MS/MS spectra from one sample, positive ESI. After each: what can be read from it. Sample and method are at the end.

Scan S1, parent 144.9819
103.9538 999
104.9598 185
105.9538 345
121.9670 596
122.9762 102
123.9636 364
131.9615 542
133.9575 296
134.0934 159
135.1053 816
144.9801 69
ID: Likely inorganic or metal-containing ion. Eluted at 13.9 min.

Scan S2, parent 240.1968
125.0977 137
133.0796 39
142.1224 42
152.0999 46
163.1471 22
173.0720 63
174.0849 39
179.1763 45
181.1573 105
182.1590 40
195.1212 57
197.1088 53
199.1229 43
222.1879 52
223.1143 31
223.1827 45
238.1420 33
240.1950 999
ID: Ion formula probably C14H26NO2+. This scan alone may not settle the call. Eluted at 14.0 min.

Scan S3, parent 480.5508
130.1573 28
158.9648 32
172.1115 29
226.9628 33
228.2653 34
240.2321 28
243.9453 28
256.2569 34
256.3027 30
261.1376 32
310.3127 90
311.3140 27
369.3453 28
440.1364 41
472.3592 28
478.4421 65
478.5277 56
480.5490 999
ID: By mass alone: 130.1573 C8H20N+. Formula: undetermined. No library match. Eluted at 14.1 min.

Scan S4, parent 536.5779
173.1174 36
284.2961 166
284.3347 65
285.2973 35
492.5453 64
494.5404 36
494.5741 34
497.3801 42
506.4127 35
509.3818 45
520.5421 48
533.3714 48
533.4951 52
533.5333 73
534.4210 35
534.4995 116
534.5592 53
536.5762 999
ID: Ion formula probably C36H74NO+. Eluted at 14.1 min.

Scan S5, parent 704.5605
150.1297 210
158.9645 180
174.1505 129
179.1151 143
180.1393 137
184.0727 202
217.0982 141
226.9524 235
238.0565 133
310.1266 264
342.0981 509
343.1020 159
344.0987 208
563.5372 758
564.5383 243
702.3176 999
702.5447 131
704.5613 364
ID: Ion formula probably C39H79NO7P+. Eluted at 13.9 min.

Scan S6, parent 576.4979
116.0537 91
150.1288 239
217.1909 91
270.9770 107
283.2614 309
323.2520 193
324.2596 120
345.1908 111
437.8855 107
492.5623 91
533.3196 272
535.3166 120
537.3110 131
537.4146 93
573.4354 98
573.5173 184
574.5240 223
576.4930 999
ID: Ion formula probably C34H67NNaO4+. Another ion of the same compound would help confirm this. Eluted at 14.0 min.

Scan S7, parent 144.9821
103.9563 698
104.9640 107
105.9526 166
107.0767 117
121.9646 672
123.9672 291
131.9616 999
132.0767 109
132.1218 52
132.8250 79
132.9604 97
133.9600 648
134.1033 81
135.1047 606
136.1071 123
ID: Likely inorganic or metal-containing ion. Eluted at 13.8 min.

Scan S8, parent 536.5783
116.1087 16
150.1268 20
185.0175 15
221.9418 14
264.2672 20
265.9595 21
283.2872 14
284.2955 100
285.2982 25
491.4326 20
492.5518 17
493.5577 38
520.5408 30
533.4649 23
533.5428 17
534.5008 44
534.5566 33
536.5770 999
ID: Ion formula probably C36H74NO+. Eluted at 14.1 min.

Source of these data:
Species: Actinomyces sp. XH001
Mass spectrometer: maXis
This injection: material: biofilm extract
Dataset: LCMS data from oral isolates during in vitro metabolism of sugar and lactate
Tags: oral bacteria
